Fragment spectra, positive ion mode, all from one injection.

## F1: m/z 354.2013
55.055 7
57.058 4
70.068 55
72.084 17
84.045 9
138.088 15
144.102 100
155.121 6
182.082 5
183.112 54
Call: C17H28N3O5+; most likely C17H27N3O5 as [M+H]+. No structure assigned. Class: Carboxylic acids and derivatives. RT 811 s.
Structure candidates for C17H27N3O5 [M+H]+, most likely first: CCOC(=O)C1CCCN1C(=O)C(NC(=O)C1CCC(=O)N1)C(C)C (in silico) (14%) | not listed (86%)
Annotated peaks: 55.055 C4H7+ | 84.045 C4H6NO+ | 138.088 C3H12N3O3+ | 144.102 C7H14NO2+ | 182.082 C9H12NO3+ | 183.112 C9H15N2O2+

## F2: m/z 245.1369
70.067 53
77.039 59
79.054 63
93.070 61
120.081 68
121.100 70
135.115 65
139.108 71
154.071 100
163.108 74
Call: By mass alone: 120.081 C8H10N+, 93.070 C7H9+, 79.054 C6H7+, 77.039 C6H5+. RT 812 s.

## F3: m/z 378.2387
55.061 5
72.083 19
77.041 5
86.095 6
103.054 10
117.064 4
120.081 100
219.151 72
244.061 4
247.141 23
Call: By mass alone: 120.081 C8H10N+. Ranked ion formulas (unconfirmed): C18H37NO5P+ (score 0.16, explains 56%). RT 812 s.

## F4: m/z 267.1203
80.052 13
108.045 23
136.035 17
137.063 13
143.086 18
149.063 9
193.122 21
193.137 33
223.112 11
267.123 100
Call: Ion formula probably C12H20NaO5+. This ion alone may not settle the call. RT 814 s.

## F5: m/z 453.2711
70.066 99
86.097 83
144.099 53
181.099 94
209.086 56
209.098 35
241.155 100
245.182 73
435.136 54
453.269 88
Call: Ion formula probably C22H37N4O6+. RT 814 s.
Annotated peaks: 70.066 C4H8N+ | 86.097 C5H12N+ | 181.099 C9H13N2O2+ | 209.098 C15H13O+ | 241.155 C12H21N2O3+ | 453.269 C22H37N4O6+ precursor

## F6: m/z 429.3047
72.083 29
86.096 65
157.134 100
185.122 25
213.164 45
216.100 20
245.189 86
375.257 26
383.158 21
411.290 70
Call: Ion formula C21H41N4O5+; adduct and structure open. This scan alone may not settle the call. RT 816 s.

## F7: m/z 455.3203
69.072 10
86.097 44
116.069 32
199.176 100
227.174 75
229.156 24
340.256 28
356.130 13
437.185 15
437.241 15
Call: Ion formula probably C23H43N4O5+. This scan alone may not settle the call. RT 816 s.

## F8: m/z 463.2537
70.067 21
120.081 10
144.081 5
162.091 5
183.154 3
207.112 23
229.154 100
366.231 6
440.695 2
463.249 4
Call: By mass alone: 144.081 C10H10N+, 120.081 C8H10N+. RT 816 s.

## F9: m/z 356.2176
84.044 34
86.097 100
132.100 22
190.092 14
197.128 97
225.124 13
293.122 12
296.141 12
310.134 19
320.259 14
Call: Ion formula probably C17H30N3O5+. This scan alone may not settle the call. RT 817 s.
Annotated peaks: 84.044 C4H6NO+ | 86.097 C5H12N+ | 197.128 C10H17N2O2+ | 225.124 C11H17N2O3+

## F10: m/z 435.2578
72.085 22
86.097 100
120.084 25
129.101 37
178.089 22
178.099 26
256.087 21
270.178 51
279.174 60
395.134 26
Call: Ion formula probably C22H35N4O5+. This scan alone may not settle the call. RT 818 s.

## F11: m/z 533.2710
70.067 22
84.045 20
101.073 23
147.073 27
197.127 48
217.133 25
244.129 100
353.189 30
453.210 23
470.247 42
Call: By mass alone: 84.045 C4H6NO+. RT 820 s.

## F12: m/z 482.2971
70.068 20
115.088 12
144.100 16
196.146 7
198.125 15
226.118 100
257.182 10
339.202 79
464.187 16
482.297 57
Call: No annotation. RT 823 s.

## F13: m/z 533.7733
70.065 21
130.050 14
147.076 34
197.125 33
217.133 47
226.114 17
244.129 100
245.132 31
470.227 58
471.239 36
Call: By mass alone: 147.076 C5H11N2O3+, 130.050 C5H8NO3+, 70.065 C4H8N+. RT 824 s.

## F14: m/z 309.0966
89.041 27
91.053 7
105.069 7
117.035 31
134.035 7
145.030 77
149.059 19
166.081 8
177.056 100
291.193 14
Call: Ion formula probably C15H17O7+. This scan alone may not settle the call. RT 826 s.
Annotated peaks: 91.053 C7H7+ | 145.030 C9H5O2+ | 177.056 C10H9O3+

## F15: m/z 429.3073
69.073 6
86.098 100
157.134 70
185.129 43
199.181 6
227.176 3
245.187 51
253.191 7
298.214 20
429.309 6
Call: C21H41N4O5+; most likely C21H40N4O5 as [M+H]+. No structure assigned. Class: Polypeptides. RT 827 s.
Annotated peaks: 157.134 C8H17N2O+ | 185.129 C9H17N2O2+ | 199.181 C11H23N2O+ | 245.187 C12H25N2O3+ | 253.191 C14H25N2O2+ | 298.214 C15H28N3O3+ | 429.309 C21H41N4O5+ precursor

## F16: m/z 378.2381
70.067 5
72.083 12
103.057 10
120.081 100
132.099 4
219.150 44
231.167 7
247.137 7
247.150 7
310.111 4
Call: Tentatively Phe-Leu-Val, CC(C)CC(NC(=O)C(N)Cc1ccccc1)C(=O)NC(C(=O)O)C(C)C or a related isomer (C20H31N3O4, [M+H]+). Class: Polypeptides. RT 829 s.
Annotated peaks: 120.081 C8H10N+ | 219.150 C13H19N2O+ | 247.150 C19H19+

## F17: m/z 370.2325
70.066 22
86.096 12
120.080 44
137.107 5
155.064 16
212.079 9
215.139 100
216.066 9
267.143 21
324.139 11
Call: By mass alone: 86.096 C5H12N+, 70.066 C4H8N+. Ranked ion formulas (unconfirmed): C18H32N3O5+ (score 0.19, explains 64%). RT 830 s.

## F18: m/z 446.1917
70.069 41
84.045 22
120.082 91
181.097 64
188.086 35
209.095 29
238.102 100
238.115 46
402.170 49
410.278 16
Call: By mass alone: 120.082 C8H10N+, 84.045 C4H6NO+. Ranked ion formulas (unconfirmed): C22H28N3O7+ (score 0.48, explains 81%). RT 830 s.

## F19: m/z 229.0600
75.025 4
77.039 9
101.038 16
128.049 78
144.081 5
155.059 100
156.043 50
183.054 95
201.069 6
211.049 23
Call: Ion formula C12H9N2O3+; adduct and structure open. This ion alone may not settle the call. RT 831 s.

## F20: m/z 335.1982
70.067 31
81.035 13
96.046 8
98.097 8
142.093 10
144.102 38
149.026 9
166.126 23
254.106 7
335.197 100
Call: By mass alone: 98.097 C6H12N+, 81.035 C5H5O+. RT 835 s.

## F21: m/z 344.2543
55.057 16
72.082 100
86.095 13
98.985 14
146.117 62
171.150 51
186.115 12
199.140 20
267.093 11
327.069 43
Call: C17H34N3O4+; most likely C17H33N3O4 as [M+H]+. No structure assigned. RT 835 s.
Annotated peaks: 72.082 C4H10N+ | 146.117 C7H16NO2+ | 171.150 C9H19N2O+ | 186.115 C12H14N2+•

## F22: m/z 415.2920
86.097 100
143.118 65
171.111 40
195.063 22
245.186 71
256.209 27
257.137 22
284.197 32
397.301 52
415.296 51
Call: Ion formula probably C20H39N4O5+. RT 835 s.
Annotated peaks: 86.097 C5H12N+ | 143.118 C7H15N2O+ | 245.186 C12H25N2O3+ | 284.197 C14H26N3O3+ | 415.296 C20H39N4O5+ precursor

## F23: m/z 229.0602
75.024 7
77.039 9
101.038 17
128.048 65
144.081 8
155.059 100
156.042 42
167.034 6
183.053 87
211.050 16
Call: Ion formula C12H9N2O3+; adduct and structure open. This ion alone may not settle the call. RT 835 s.

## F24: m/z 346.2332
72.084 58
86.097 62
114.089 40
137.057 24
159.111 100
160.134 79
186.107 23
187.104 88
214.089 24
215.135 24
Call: By mass alone: 160.134 C8H18NO2+, 86.097 C5H12N+. RT 835 s.

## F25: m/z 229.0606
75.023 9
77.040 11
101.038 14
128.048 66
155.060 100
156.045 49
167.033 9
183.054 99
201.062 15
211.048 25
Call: Ion formula C12H9N2O3+; adduct and structure open. This ion alone may not settle the call. RT 837 s.

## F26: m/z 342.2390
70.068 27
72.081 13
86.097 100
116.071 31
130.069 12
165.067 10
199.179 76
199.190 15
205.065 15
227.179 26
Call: By mass alone: 116.071 C5H10NO2+, 86.097 C5H12N+, 72.081 C4H10N+. RT 838 s.

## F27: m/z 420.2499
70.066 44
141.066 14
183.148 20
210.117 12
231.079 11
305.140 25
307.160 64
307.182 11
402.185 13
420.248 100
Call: By mass alone: 70.066 C4H8N+. RT 838 s.

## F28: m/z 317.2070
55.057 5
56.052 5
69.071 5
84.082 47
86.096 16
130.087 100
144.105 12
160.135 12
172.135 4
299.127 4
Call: C15H29N2O5+; most likely C15H28N2O5 as [M+H]+. No structure assigned. Class: Carboxylic acids and derivatives. This scan alone may not settle the call. RT 839 s.
Annotated peaks: 69.071 C5H9+ | 86.096 C5H12N+ | 130.087 C6H12NO2+

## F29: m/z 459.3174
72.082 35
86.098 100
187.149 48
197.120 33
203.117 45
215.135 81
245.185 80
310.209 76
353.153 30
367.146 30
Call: Ion formula probably C22H43N4O6+. RT 839 s.
Annotated peaks: 72.082 C4H10N+ | 187.149 C14H19+ | 197.120 C14H15N+• | 203.117 C12H15N2O+ | 245.185 C12H25N2O3+

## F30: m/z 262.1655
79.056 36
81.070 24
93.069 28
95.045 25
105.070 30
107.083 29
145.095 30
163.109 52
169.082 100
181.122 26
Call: Ion formula probably C12H24NO5+. Much of the strong signal is not assigned to this ion. RT 840 s.

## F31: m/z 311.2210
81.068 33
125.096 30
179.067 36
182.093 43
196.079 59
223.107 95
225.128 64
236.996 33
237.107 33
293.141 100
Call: Ion formula probably C18H31O4+. The call may need more than this one scan. Much of the strong signal is not assigned to this ion. RT 840 s.

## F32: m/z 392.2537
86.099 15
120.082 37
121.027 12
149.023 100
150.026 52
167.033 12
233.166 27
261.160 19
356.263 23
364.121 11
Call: Ion formula probably C21H34N3O4+. The call may need more than this one scan. RT 840 s.
Structure candidates for C21H33N3O4 [M+H]+, most likely first: CC(C)(C)C(=O)Nc1cc(NC(=O)C(C)(C)C)c(O)c(NC(=O)C(C)(C)C)c1 (in silico) (12%) | not listed (88%)
Annotated peaks: 120.082 C8H10N+ | 121.027 C5H3N3O+• | 149.023 C8H5O3+ | 167.033 C8H7O4+ | 233.166 C14H21N2O+ | 261.160 C15H21N2O2+

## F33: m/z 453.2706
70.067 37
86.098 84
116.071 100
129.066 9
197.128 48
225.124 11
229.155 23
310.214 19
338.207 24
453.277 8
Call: C22H37N4O6+; most likely C22H36N4O6 as [M+H]+. No structure assigned. RT 842 s.
Annotated peaks: 86.098 C5H12N+ | 116.071 C5H10NO2+ | 129.066 C5H9N2O2+ | 197.128 C10H17N2O2+ | 225.124 C11H17N2O3+ | 229.155 C11H21N2O3+ | 310.214 C16H28N3O3+ | 338.207 C17H28N3O4+ | 453.277 C22H37N4O6+ precursor

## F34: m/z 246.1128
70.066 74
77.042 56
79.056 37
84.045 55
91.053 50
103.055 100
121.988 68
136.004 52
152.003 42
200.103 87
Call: Ion formula probably C14H16NO3+. Much of the strong signal is not assigned to this ion. RT 843 s.

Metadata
Source given for the study: vinegar
MS platform: Agilent 5977B,  TripleTOF5600
Sample metadata: material: commercial vinegar
Study: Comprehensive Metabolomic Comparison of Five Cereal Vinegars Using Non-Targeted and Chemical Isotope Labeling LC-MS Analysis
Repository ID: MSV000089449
